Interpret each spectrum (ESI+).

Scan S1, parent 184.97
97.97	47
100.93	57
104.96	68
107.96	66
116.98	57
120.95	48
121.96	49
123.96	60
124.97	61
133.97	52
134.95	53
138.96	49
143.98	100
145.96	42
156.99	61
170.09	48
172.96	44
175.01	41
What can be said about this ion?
Reads as inorganic or metal-containing ion. Confidence 0.65. RT = 13.9 min

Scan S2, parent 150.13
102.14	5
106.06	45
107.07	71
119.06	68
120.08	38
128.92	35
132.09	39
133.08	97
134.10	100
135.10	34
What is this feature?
Ion formula C10H16N+; adduct and structure open. RT = 12.5 min

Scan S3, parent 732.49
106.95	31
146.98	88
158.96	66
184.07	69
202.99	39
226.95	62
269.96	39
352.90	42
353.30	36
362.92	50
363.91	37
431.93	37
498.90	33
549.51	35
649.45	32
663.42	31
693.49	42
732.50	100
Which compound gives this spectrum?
Tentatively the lipid PC O-34:8 (C42H70NO7P, [M+H]+). RT = 13.0 min

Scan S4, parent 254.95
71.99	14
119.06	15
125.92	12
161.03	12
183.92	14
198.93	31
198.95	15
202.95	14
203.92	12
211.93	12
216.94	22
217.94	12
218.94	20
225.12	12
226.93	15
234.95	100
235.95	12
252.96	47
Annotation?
Reads as inorganic or metal-containing ion. Confidence 0.65. RT = 13.6 min

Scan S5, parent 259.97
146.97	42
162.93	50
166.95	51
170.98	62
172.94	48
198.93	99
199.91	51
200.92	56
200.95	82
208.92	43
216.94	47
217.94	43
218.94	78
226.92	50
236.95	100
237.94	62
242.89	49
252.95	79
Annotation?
Reads as inorganic or metal-containing ion. Confidence 0.65. RT = 13.8 min

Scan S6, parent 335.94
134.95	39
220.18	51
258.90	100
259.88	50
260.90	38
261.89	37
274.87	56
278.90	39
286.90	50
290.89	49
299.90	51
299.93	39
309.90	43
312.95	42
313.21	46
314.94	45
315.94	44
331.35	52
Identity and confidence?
Reads as inorganic or metal-containing ion. Confidence 0.65. RT = 13.7 min

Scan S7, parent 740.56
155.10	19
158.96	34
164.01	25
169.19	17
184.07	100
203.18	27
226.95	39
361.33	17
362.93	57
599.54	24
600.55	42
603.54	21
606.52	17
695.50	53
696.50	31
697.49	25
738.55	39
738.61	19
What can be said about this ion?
Best ion formula, uncertain: C42H79NO7P+. RT = 13.1 min

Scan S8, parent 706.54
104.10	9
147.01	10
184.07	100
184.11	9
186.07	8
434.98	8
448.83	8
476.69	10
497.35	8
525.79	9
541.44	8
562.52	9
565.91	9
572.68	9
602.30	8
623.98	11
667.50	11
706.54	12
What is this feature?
Likely the lipid PC 30:0 (C38H76NO8P, [M+H]+). Confidence 0.74. RT = 13.4 min

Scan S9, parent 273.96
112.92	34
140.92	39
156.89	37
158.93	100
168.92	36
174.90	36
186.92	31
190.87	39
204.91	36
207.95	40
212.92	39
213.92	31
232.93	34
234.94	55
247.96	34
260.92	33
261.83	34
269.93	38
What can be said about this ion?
Reads as inorganic or metal-containing ion. Confidence 0.65. RT = 13.3 min

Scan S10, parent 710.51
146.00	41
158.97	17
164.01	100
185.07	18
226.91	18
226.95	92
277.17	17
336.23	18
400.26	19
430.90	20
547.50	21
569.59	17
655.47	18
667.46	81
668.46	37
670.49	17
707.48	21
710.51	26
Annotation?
Best ion formula, uncertain: C38H74NNaO7P+. This ion alone may not settle the call. Confidence 0.67. RT = 13.1 min

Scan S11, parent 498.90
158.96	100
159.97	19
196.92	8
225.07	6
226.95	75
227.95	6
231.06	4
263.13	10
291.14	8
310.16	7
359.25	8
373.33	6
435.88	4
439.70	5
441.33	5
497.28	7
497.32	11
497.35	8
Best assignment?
Reads as inorganic or metal-containing ion. Confidence 0.80. RT = 12.7 min

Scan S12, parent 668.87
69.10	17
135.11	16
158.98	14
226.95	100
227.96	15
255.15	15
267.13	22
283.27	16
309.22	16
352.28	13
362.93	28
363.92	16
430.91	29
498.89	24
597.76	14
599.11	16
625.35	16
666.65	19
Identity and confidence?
Reads as inorganic or metal-containing ion. Confidence 0.65. RT = 12.9 min

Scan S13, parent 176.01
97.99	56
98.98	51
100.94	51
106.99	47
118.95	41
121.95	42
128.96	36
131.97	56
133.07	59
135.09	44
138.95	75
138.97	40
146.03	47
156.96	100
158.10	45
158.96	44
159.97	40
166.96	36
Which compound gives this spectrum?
Reads as inorganic or metal-containing ion. Confidence 0.65. RT = 13.4 min

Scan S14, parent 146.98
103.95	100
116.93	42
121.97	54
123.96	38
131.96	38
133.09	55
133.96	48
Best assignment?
Reads as inorganic or metal-containing ion. Confidence 0.80. RT = 13.3 min

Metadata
Source given for the study: Bryozoan and Tunicates
Instrument: maXis
Study design: Extracts of bryozoan and tunicate invertebrates from a reef were profiled by UPLC-MS/MS for molecular networking.
Preparation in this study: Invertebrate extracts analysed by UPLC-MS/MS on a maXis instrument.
Material: invertebrate extract (bryozoan or tunicate)
Method: UPLC-MS/MS, maXis
Dataset: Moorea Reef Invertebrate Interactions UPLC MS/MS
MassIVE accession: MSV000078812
